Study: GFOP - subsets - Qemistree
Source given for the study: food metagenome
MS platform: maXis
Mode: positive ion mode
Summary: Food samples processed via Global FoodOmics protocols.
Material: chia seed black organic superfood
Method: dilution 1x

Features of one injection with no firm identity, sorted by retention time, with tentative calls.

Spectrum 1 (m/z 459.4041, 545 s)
441.3931 100 C27H53O4+ (loss of H2O)
349.3468 43 C24H45O+
149.1313 42 C11H17+
135.1154 37 C10H15+
442.3962 30
153.1253 27
95.0857 26 C7H11+
109.1002 25 C8H13+
121.1005 24 C9H13+
163.1467 23 C12H19+
Annotation?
Tentatively the lipid MG 24:0;O (C27H54O5, [M+H]+).

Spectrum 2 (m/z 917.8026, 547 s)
441.3936 100 C27H53O4+
442.3975 30
349.3455 20 C24H45O+
367.3566 17 C24H47O2+
350.3493 5
443.4003 4
331.3354 4 C24H43+
368.3596 4
Annotation?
Best ion formula, uncertain: C54H109O10+. This ion alone may not settle the call.

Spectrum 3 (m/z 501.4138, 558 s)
483.4050 100 C29H55O5+ (loss of H2O)
465.3929 75 C29H53O4+ (loss of 2 H2O)
391.3554 49 C26H47O2+
484.4079 30
466.3968 23
427.3783 20 C26H51O4+ (loss of C3H6O2)
373.3467 18 C26H45O+
135.1160 17 C10H15+
149.1313 16 C11H17+
363.3607 15 C25H47O+
Best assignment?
Tentatively the lipid MG 26:1;O2 (C29H56O6, [M+H]+).

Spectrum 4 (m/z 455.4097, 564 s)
455.4086 100 C28H55O4+ (precursor)
135.1143 20
95.0850 17 C7H11+
97.1000 15 C7H13+
109.1016 12 C8H13+
437.3948 12 C28H53O3+ (loss of H2O)
149.1303 11
363.3617 11 C25H47O+ (loss of C3H8O3)
163.1476 11 C12H19+
121.0997 10 C9H13+
Best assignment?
Best ion formula, uncertain: C28H55O4+.

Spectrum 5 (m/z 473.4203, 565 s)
455.4097 100 C28H55O4+ (loss of H2O)
149.1318 48 C11H17+
363.3617 38 C25H47O+
135.1157 36 C10H15+
139.1113 32 C9H15O+
456.4142 31
97.1010 30 C7H13+
163.1474 26 C12H19+
95.0860 26 C7H11+
345.3512 23 C25H45+
Identity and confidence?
Tentatively the lipid MG 25:0;O (C28H56O5, [M+H]+).

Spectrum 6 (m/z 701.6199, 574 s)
384.3258 100 C26H42NO+
401.3525 41 C26H45N2O+
385.3290 29
665.5990 27 C44H77N2O2+ (loss of 2 H2O)
666.6016 13
402.3553 11
355.2987 10 C25H39O+
131.0848 4
386.3320 4
105.0699 4
Which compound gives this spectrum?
Best ion formula, uncertain: C44H81N2O4+.
Structure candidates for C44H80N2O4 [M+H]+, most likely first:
  CCCCCCC(O)CCCCCCCCCCC(=O)NCc1cccc(CNC(=O)CCCCCCCCCCC(O)CCCCCC)c1 0.28
  CCCCCCC(O)CCCCCCCCCCC(=O)NCc1ccc(CNC(=O)CCCCCCCCCCC(O)CCCCCC)cc1 0.17
  CCCCCCCC(O)CCCCCCCCCC(=O)NCc1cccc(CNC(=O)CCCCCCCCCC(O)CCCCCCC)c1 0.03
  none of these 0.52

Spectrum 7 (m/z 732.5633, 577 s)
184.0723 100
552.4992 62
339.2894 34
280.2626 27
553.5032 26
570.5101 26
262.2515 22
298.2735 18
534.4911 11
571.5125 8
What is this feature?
Neutral losses: C6H10O5 to 570.5101, C6H12O6 to 552.4992. Formula: undetermined. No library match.

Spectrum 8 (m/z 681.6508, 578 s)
381.3834 100 C24H49N2O+
645.6298 83 C42H81N2O2+ (loss of 2 H2O)
646.6328 42
382.3868 25
364.3564 19 C24H46NO+
100.1119 8 C6H14N+
663.6401 8 C42H83N2O3+ (loss of H2O)
647.6358 7
365.3618 6
664.6426 4
Which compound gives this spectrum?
[M+H]+ of C42H84N2O4; a weak lead is CCCCCCC(O)CCCCCCCCCCC(=O)NCCCCCCNC(=O)CCCCCCCCCCC(O)CCCCCC or something close to it.
Structure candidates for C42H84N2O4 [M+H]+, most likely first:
  CCCCCCC(O)CCCCCCCCCCC(=O)NCCCCCCNC(=O)CCCCCCCCCCC(O)CCCCCC 0.51
  CCCCCCCCC(O)CCCCCCCCC(=O)NCCCCCCNC(=O)CCCCCCCCC(O)CCCCCCCC 0.04
  none of these 0.45

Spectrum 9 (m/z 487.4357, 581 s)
469.4248 100 C29H57O4+ (loss of H2O)
470.4283 33
377.3772 32 C26H49O+
135.1159 31 C10H15+
149.1308 29 C11H17+
139.1108 23 C9H15O+
163.1468 22 C12H19+
97.1012 21 C7H13+
121.1001 20 C9H13+
359.3655 20 C26H47+
Best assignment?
Likely the lipid MG 26:0;O (C29H58O5, [M+H]+).

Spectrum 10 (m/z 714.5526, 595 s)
262.2521 100 C18H32N+
263.2551 20
516.4781 19 C34H62NO2+
534.4888 14 C34H64NO3+
280.2630 14 C18H34NO+
250.2516 12 C17H32N+
517.4807 7
696.5421 6 C40H74NO8+ (loss of H2O)
272.2576 5 C16H34NO2+
535.4912 5
Best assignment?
Tentatively the lipid HexCer 34:2;O3 (C40H75NO9, [M+H]+).

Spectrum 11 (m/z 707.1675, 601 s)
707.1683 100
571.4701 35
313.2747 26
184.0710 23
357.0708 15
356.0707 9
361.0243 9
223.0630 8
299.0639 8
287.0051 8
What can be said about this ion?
Reads as siloxane background ion. This scan alone may not settle the call.

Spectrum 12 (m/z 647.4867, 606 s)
647.4851 100
177.0541 20 C10H9O3+
335.2166 13 C18H32NaO4+
645.4781 9
391.2431 6 C21H36NaO5+
392.2505 3
145.0263 2 C7H6NaO2+
What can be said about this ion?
Best ion formula, uncertain: C37H68NaO7+. This scan alone may not settle the call.

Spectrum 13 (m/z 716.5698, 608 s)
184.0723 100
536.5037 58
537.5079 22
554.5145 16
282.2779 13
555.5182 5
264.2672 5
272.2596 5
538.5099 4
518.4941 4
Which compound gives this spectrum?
Neutral losses: C6H10O5 to 554.5145, C6H12O6 to 536.5037. Formula: undetermined. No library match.

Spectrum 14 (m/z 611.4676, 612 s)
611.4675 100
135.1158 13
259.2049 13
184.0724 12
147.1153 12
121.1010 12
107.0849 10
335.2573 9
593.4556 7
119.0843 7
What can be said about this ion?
Neutral losses: H2O to 593.4556. Small ions: 135.1158 C10H15+, 121.1010 C9H13+, 119.0843 C9H11+, 107.0849 C8H11+. Formula: undetermined. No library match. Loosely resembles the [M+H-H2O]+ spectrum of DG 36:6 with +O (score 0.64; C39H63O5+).

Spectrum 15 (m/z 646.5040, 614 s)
177.0540 100 C10H9O3+
317.2072 19
335.2540 18
277.2172 12
145.0276 10 C9H5O2+
373.2416 9
195.0625 9
336.2625 8
121.0997 7 C9H13+
178.0594 7
Best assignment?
Best ion formula, uncertain: C39H68NO6+. This ion alone may not settle the call.
